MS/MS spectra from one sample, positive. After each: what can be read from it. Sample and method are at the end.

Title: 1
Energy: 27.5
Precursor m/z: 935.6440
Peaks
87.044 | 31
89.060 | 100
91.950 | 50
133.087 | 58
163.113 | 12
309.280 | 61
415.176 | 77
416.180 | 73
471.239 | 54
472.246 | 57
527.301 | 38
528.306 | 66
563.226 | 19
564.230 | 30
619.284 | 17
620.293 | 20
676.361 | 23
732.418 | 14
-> [M+NH4]+ of C56H84O10; best candidate, uncertain: CC(C)(C)c1cc(CCC(=O)OCC(CO)(COC(=O)CCc2cc(C(C)(C)C)c(O)c(C(C)(C)C)c2)COC(=O)CCc2cc(C(C)(C)C)c(O)c(C(C)(C)C)c2)cc(C(C)(C)C)c1O. What was isolated is the M+1 isotope of that ion. Elutes at 5.3 min.

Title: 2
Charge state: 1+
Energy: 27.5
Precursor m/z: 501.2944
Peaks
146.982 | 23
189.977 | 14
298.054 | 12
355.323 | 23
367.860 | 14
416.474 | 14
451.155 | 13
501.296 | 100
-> Ion formula C24H47NaO7P+; adduct and structure open. This ion alone may not settle the call. Elutes at 4.4 min.

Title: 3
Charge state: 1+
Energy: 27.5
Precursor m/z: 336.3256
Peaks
69.070 | 33 = C5H9+
81.070 | 35 = C6H9+
83.086 | 31 = C6H11+
91.953 | 42
95.086 | 39 = C7H11+
97.101 | 31 = C7H13+
100.076 | 30 = C5H10NO+
109.101 | 32 = C8H13+
219.262 | 28
301.290 | 36 = C22H37+ loss of H2O + NH3
305.071 | 26
319.300 | 78 = C22H39O+ loss of NH3
336.326 | 100 = precursor
-> Tentatively the lipid FA 22:2 amide (C22H41NO, [M+H]+). Elutes at 5.0 min.

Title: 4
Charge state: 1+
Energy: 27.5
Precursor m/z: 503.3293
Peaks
55.895 | 5
57.070 | 18 = C4H9+
70.993 | 5
71.086 | 34 = C5H11+
85.102 | 23 = C6H13+
89.893 | 5
91.951 | 16
251.047 | 100 = C12H12O4P+
299.062 | 11
377.189 | 27 = C21H30O4P+ loss of C9H18
-> Likely formula C30H47O4P ([M+H]+, ion C30H48O4P+). Class: Organic phosphoric acids and derivatives. Elutes at 4.6 min.
Ranked candidates for C30H47O4P [M+H]+: bis(4-nonylphenyl) hydrogen phosphate, CCCCCCCCCc1ccc(OP(=O)(O)Oc2ccc(CCCCCCCCC)cc2)cc1: 23%; CC(C)CCCCCCc1ccc(OP(=O)(O)Oc2ccc(CCCCCCC(C)C)cc2)cc1 (in silico): 5%; none of these: 72%

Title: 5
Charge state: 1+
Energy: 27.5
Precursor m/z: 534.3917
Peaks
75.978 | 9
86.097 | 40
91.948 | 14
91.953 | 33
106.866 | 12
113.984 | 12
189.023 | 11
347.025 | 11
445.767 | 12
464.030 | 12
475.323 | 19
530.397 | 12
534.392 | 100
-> Ion formula C28H57NO6P+; adduct and structure open. This ion alone may not settle the call. Elutes at 4.8 min.

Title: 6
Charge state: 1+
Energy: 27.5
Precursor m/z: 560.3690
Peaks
71.073 | 3
86.097 | 14 = C5H12N+
91.948 | 5
91.954 | 8
102.011 | 3
104.107 | 100 = C5H14NO+
146.982 | 18 = C2H5NaO4P+
195.825 | 3
341.153 | 4
355.321 | 8 = C22H43O3+
501.297 | 77 = C24H47NaO7P+ loss of C3H9N
501.859 | 4
-> Likely the lipid LPC 19:0 (C27H56NO7P, [M+Na]+). Elutes at 4.7 min.

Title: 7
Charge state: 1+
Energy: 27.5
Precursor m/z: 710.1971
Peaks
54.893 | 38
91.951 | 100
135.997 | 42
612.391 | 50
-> Reads as siloxane background ion. This scan alone may not settle the call. Elutes at 4.5 min.

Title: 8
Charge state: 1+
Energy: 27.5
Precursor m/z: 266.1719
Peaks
91.949 | 2
91.953 | 2
155.104 | 1 = C7H16NaO2+ loss of C6H9NO
220.168 | 6 = C12H23NNaO+ loss of CH2O2
266.173 | 100 = precursor
-> Ion formula probably C13H25NNaO3+. This scan alone may not settle the call. Elutes at 4.4 min.

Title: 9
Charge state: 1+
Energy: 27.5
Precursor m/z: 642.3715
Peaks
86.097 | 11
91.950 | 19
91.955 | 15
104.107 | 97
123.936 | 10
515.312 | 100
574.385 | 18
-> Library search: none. No formula scored well. Fragments with one fitting formula: 104.107 C5H14NO+, 86.097 C5H12N+. Possible markers: 104.107 (choline). Elutes at 4.8 min.

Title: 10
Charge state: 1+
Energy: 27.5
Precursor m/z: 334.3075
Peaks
81.070 | 43 = C6H9+
91.953 | 98
95.086 | 29 = C7H11+
123.117 | 33 = C9H15+
317.286 | 61 = C22H37O+ loss of NH3
334.312 | 100 = precursor
-> Ion formula probably C22H40NO+. Elutes at 4.5 min.

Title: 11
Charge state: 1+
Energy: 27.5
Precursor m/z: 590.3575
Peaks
86.097 | 15 = C5H12N+
91.950 | 8
104.107 | 100 = C5H14NO+
125.868 | 6
216.935 | 6
387.408 | 6
396.192 | 6 = C15H36KNO6P+ loss of C13H22O
480.084 | 6
521.368 | 7
-> Likely the lipid PC O-20:0 (C28H58NO7P, [M+K]+). This ion alone may not settle the call. Elutes at 4.8 min.

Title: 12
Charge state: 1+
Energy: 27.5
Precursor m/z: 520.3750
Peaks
86.097 | 24 = C5H12N+
91.950 | 3
104.107 | 67 = C5H14NO+
118.087 | 3
125.001 | 4 = C2H6O4P+
163.016 | 4
184.074 | 100 = C5H15NO4P+
284.305 | 3
291.236 | 3
309.281 | 6 = C20H37O2+
461.305 | 5 = C24H46O6P+ loss of C3H9N
502.332 | 5
520.382 | 33 = precursor
-> Likely formula C27H54NO6P ([M+H]+, ion C27H55NO6P+). Class: Glycerophospholipids. Elutes at 4.4 min.

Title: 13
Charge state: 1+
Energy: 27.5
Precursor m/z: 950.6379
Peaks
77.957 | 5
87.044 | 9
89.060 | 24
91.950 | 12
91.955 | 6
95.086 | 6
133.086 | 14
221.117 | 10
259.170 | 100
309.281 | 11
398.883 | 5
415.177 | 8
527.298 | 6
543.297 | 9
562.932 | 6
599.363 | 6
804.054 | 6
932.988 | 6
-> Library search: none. No formula scored well. Fragments with one fitting formula: 95.086 C7H11+, 89.060 C4H9O2+, 87.044 C4H7O2+. Possible markers: 89.060 (polyethylene glycol unit). Elutes at 4.7 min.

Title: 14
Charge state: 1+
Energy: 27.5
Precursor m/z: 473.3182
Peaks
91.951 | 14
298.059 | 5
305.131 | 21 = C17H22O3P+ loss of C12H24
361.194 | 100 = C21H30O3P+ loss of C8H16
417.259 | 18 = C25H38O3P+ loss of C4H8
420.767 | 6
446.152 | 5
-> Ion formula probably C29H46O3P+. Class: Benzene and substituted derivatives. Elutes at 5.1 min.
Ranked candidates for C29H45O3P [M+H]+: CC(C)(C)c1ccc(OP(C)(=O)Oc2ccc(C(C)(C)C)cc2C(C)(C)C)c(C(C)(C)C)c1: 30%; bis(2,4-ditert-butylphenyl) methyl phosphite, COP(Oc1ccc(C(C)(C)C)cc1C(C)(C)C)Oc1ccc(C(C)(C)C)cc1C(C)(C)C: 11%; Cc1cc(C(C)(C)C)c(OP(O)Oc2ccc(C(C)(C)C)cc2C(C)(C)C)c(C(C)(C)C)c1: 4%; Cc1cc(C(C)(C)C)cc(C(C)(C)C)c1OP(O)Oc1ccc(C(C)(C)C)cc1C(C)(C)C: 3%; none of these: 52%

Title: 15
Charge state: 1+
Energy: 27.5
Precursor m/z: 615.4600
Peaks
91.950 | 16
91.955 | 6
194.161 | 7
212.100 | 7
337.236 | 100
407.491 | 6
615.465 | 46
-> Ion formula probably C36H64NaO6+. This scan alone may not settle the call. Elutes at 4.7 min.

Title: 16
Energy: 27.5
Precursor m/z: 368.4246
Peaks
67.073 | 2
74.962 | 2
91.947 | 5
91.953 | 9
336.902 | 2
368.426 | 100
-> Ion formula probably C25H54N+. Elutes at 5.0 min.

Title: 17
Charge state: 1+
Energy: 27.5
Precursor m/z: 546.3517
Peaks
86.097 | 18 = C5H12N+
91.950 | 3
104.107 | 100 = C5H14NO+
146.982 | 25 = C2H5NaO4P+
176.993 | 2
184.075 | 4
341.306 | 11 = C21H41O3+
487.281 | 92 = C23H45NaO7P+ loss of C3H9N
487.354 | 3
546.355 | 7 = precursor
-> Likely formula C26H54NO7P ([M+Na]+, ion C26H54NNaO7P+). Elutes at 4.5 min.

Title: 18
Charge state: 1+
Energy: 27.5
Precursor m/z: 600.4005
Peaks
86.097 | 32 = C5H12N+
91.950 | 12
104.107 | 70 = C5H14NO+
146.982 | 100 = C2H5NaO4P+
239.034 | 5
395.352 | 31
541.329 | 80 = C27H51NaO7P+ loss of C3H9N
600.399 | 10 = precursor
-> Likely formula C30H60NO7P ([M+Na]+, ion C30H60NNaO7P+). Class: Glycerophospholipids. Elutes at 4.7 min.

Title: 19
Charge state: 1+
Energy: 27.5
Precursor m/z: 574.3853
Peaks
57.070 | 6 = C4H9+
86.097 | 31 = C5H12N+
91.952 | 16
104.108 | 23 = C5H14NO+
146.982 | 100 = C2H5NaO4P+
313.316 | 6
363.709 | 7
369.337 | 37 = C23H45O3+
515.312 | 64 = C25H49NaO7P+ loss of C3H9N
-> Likely formula C28H58NO7P ([M+Na]+, ion C28H58NNaO7P+). Class: Glycerophospholipids. Elutes at 4.6 min.
Ranked candidates for C28H58NO7P [M+Na]+: CC(C)CCCCCCCCCCCCCC(C)CC(=O)OCC(O)COP(=O)([O-])OCC[N+](C)(C)C: 25%; CCCCCCCCCCCCCCCCOC(C)(C)C(COP(=O)([O-])OCC[N+](C)(C)C)OC(C)=O: 8%; none of these: 67%

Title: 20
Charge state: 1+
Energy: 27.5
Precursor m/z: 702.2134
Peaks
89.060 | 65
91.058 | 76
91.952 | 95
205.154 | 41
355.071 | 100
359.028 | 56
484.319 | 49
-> Reads as siloxane background ion. This scan alone may not settle the call. Elutes at 4.8 min.

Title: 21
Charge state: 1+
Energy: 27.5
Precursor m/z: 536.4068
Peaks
86.097 | 26 = C5H12N+
91.953 | 16
104.107 | 72 = C5H14NO+
125.000 | 15 = C2H6O4P+
181.026 | 10 = C5H10O5P+
184.075 | 23 = C5H15NO4P+
191.848 | 6
240.101 | 9 = C8H19NO5P+
517.704 | 7
536.410 | 100 = precursor
-> Tentatively the lipid LPC O-20:1 (C28H58NO6P, [M+H]+). Elutes at 5.2 min.

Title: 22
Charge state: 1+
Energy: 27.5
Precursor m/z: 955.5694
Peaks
87.044 | 24 = C4H7O2+
89.060 | 40
91.953 | 49
133.087 | 32
222.757 | 12
224.182 | 11
226.866 | 11
241.954 | 11
283.263 | 12 = C18H35O2+
309.280 | 20 = C20H37O2+
515.315 | 11
862.006 | 11
955.576 | 100 = precursor
-> Ion formula probably C56H84KO10+. This ion alone may not settle the call. Elutes at 5.3 min.

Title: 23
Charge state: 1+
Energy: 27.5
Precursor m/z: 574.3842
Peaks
86.097 | 9 = C5H12N+
91.951 | 9
104.107 | 100 = C5H14NO+
146.983 | 13 = C2H5NaO4P+
160.993 | 9
378.447 | 10
515.313 | 83 = C25H49NaO7P+ loss of C3H9N
-> Likely the lipid PC O-20:0 (C28H58NO7P, [M+Na]+). This ion alone may not settle the call. Elutes at 5.0 min.

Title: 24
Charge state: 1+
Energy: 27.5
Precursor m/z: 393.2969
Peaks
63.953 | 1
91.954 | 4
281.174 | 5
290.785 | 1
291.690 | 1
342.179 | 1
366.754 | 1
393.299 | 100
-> Ion formula probably C22H42NaO4+. This scan alone may not settle the call. Elutes at 4.9 min.

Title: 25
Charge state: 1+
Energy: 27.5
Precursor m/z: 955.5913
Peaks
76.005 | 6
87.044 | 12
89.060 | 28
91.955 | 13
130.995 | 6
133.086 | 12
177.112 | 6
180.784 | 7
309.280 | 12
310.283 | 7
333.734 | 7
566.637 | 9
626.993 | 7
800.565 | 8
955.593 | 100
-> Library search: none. No formula scored well. Fragments with one fitting formula: 89.060 C4H9O2+, 87.044 C4H7O2+. Possible markers: 89.060 (polyethylene glycol unit). Elutes at 4.7 min.

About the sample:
Source: Mus musculus
Mass spectrometer: Thermo Q Exactive Orbitrap
Run details: treatment: dimethyl fumarate; material: blood plasma; medium: control diet; diet: ctrl; chromatography: Reversed phase; Thermo Acclaim C30 (150 x 2.1mm,3um); sample source: Plasma
Study: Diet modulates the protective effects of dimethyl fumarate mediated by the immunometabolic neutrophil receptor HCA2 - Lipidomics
